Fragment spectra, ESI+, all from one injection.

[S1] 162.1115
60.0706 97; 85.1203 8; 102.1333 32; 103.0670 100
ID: Best ion formula, uncertain: C7H16NO3+. This scan alone may not settle the call. Some main peaks are unassigned, so the spectrum may be mixed. It comes off at 2.1 min.

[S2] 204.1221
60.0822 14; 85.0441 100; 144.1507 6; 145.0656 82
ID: Best ion formula, uncertain: C9H18NO4+. This scan alone may not settle the call. Some main peaks are unassigned, so the spectrum may be mixed. It comes off at 2.1 min.

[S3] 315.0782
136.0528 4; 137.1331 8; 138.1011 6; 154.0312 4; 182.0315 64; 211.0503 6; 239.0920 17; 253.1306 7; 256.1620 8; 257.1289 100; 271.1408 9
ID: Best ion formula, uncertain: C10H16N2NaO8+. This scan alone may not settle the call. Some main peaks are unassigned, so the spectrum may be mixed. It comes off at 2.6 min.

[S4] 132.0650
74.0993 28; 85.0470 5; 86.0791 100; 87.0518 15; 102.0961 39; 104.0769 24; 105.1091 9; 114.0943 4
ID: Best ion formula, uncertain: C5H10NO3+. This scan alone may not settle the call. Some main peaks are unassigned, so the spectrum may be mixed. It comes off at 3.0 min.

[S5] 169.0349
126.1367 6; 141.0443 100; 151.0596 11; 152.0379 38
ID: Best ion formula, uncertain: C5H5N4O3+. This scan alone may not settle the call. Some main peaks are unassigned, so the spectrum may be mixed. It comes off at 3.0 min.

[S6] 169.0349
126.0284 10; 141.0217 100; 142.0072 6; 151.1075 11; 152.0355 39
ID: Composition C5H5N4O3+; not identified further. This scan alone may not settle the call. Some main peaks are unassigned, so the spectrum may be mixed. It comes off at 3.6 min.

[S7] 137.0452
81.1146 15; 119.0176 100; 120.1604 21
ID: Best ion formula, uncertain: C5H5N4O+. This scan alone may not settle the call. Some main peaks are unassigned, so the spectrum may be mixed. It comes off at 3.8 min.

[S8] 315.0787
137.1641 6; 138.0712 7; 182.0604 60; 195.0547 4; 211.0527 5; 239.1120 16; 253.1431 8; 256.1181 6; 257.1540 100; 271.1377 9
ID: Best ion formula, uncertain: C10H16N2NaO8+. This scan alone may not settle the call. Some main peaks are unassigned, so the spectrum may be mixed. It comes off at 4.5 min.

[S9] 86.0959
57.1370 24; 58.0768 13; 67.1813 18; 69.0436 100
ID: Best ion formula, uncertain: C5H12N+. This scan alone may not settle the call. Some main peaks are unassigned, so the spectrum may be mixed. It comes off at 4.6 min.

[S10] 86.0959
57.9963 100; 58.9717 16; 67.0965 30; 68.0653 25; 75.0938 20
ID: Best ion formula, uncertain: C5H12N+. This scan alone may not settle the call. Some main peaks are unassigned, so the spectrum may be mixed. It comes off at 4.6 min.

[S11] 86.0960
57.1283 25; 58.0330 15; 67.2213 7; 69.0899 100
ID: Best ion formula, uncertain: C5H12N+. This scan alone may not settle the call. Some main peaks are unassigned, so the spectrum may be mixed. It comes off at 4.7 min.

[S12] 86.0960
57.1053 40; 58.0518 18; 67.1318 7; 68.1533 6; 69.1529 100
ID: Best ion formula, uncertain: C5H12N+. This scan alone may not settle the call. Some main peaks are unassigned, so the spectrum may be mixed. It comes off at 4.7 min.

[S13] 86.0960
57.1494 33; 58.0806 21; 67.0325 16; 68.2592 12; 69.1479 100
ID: Best ion formula, uncertain: C5H12N+. This scan alone may not settle the call. Some main peaks are unassigned, so the spectrum may be mixed. It comes off at 4.7 min.

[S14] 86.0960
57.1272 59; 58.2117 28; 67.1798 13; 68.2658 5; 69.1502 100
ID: Composition C5H12N+; not identified further. This scan alone may not settle the call. Some main peaks are unassigned, so the spectrum may be mixed. It comes off at 4.8 min.

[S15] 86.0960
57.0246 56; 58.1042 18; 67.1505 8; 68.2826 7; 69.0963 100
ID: Composition C5H12N+; not identified further. This scan alone may not settle the call. Some main peaks are unassigned, so the spectrum may be mixed. It comes off at 4.8 min.

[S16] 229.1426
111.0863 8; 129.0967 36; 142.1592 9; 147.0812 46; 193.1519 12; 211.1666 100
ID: Best ion formula, uncertain: C12H21O4+. This scan alone may not settle the call. Some main peaks are unassigned, so the spectrum may be mixed. It comes off at 5.1 min.

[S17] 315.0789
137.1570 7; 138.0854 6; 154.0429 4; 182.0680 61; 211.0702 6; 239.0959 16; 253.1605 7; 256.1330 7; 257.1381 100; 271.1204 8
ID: Best ion formula, uncertain: C10H16N2NaO8+. This scan alone may not settle the call. Some main peaks are unassigned, so the spectrum may be mixed. It comes off at 5.1 min.

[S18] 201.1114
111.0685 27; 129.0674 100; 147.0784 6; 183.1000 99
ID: Best ion formula, uncertain: C10H17O4+. This scan alone may not settle the call. Some main peaks are unassigned, so the spectrum may be mixed. It comes off at 5.1 min.

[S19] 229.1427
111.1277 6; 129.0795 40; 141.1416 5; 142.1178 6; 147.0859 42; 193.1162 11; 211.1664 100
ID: Best ion formula, uncertain: C12H21O4+. This scan alone may not settle the call. Some main peaks are unassigned, so the spectrum may be mixed. It comes off at 5.5 min.

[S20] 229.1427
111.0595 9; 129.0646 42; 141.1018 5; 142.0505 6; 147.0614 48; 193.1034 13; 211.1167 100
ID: Composition C12H21O4+; not identified further. This scan alone may not settle the call. Some main peaks are unassigned, so the spectrum may be mixed. It comes off at 5.9 min.

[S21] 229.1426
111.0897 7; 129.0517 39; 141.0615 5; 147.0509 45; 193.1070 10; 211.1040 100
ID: Best ion formula, uncertain: C12H21O4+. This scan alone may not settle the call. Some main peaks are unassigned, so the spectrum may be mixed. It comes off at 6.8 min.

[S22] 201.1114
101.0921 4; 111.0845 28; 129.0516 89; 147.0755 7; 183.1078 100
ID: Best ion formula, uncertain: C10H17O4+. This scan alone may not settle the call. Some main peaks are unassigned, so the spectrum may be mixed. It comes off at 6.8 min.

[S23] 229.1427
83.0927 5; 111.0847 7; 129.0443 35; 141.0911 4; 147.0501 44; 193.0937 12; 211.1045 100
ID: Best ion formula, uncertain: C12H21O4+. This scan alone may not settle the call. Some main peaks are unassigned, so the spectrum may be mixed. It comes off at 7.2 min.

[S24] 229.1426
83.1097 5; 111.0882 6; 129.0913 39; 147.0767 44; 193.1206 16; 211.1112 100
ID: Best ion formula, uncertain: C12H21O4+. This scan alone may not settle the call. Some main peaks are unassigned, so the spectrum may be mixed. It comes off at 7.6 min.

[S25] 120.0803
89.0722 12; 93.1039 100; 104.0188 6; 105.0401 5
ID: Best ion formula, uncertain: C8H10N+. This scan alone may not settle the call. Some main peaks are unassigned, so the spectrum may be mixed. It comes off at 7.7 min.

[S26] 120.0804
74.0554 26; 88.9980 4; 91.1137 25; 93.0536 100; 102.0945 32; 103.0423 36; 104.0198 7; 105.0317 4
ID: Best ion formula, uncertain: C8H10N+. This scan alone may not settle the call. Some main peaks are unassigned, so the spectrum may be mixed. It comes off at 8.2 min.

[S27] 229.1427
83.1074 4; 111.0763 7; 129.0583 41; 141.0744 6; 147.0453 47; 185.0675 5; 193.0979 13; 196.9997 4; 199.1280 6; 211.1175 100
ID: Best ion formula, uncertain: C12H21O4+. This scan alone may not settle the call. Some main peaks are unassigned, so the spectrum may be mixed. It comes off at 8.3 min.

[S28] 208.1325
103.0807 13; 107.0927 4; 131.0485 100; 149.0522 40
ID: Best ion formula, uncertain: C12H18NO2+. Confidence 0.62. It comes off at 8.4 min.

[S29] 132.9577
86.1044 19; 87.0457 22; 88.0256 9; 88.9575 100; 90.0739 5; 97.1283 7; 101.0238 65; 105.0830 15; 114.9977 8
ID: Reads as inorganic or metal-containing ion. This scan alone may not settle the call. Confidence 0.74. It comes off at 8.5 min.

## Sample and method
Acquired on: LTQ Orbitrap Velos (Thermo Scientific)
Study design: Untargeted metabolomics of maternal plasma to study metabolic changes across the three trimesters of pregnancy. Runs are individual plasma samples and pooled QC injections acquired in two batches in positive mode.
Run details: run type: pooled QC
Data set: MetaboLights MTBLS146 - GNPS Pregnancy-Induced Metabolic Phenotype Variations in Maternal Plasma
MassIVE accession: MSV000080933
